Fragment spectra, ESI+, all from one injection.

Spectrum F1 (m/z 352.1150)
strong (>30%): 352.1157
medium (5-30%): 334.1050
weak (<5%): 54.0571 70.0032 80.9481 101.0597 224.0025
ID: Neutral losses: H2O to 334.1050. Formula candidates: C18H19NNaO5+ (score 0.17, explains 57%). It comes off at 3.0 min.

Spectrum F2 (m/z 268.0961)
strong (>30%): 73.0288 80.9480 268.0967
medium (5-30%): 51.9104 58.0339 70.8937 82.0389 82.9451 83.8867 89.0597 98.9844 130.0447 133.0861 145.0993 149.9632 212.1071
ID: Ion formula probably C16H14NO3+. This scan alone may not settle the call. It comes off at 4.8 min.

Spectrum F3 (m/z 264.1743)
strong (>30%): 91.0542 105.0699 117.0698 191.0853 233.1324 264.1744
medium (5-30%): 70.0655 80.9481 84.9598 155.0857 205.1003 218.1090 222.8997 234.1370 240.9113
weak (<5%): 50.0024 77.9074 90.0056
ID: [M+H]+ of C19H21N, probably Nortriptyline, CNCCC=C1c2ccccc2CCc2ccccc21. Confidence 0.74. It comes off at 3.0 min.
Structure candidates for C19H21N [M+H]+, most likely first: Nortriptyline, CNCCC=C1c2ccccc2CCc2ccccc21 (0.74); other (0.26)
Assigned peaks: 70.0655 C4H8N+; 91.0542 C7H7+ benzyl/tropylium; 105.0699 C8H9+; 117.0698 C9H9+; 155.0857 C12H11+; 191.0853 C15H11+ (loss of C4H11N); 205.1003 C16H13+ from *C=C1c2ccccc2CCc2ccccc21; 218.1090 C17H14+•; 233.1324 C18H17+ (loss of CH5N); 264.1744 precursor

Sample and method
MS platform: Q Exactive
Preparation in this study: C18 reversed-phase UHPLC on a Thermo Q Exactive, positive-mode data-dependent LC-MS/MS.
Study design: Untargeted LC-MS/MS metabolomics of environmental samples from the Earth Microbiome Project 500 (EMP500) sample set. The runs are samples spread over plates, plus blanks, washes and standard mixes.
Material: standard mix
Method: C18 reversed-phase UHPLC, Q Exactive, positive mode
Run type: standard
Project: EMP 500 Metabolomics
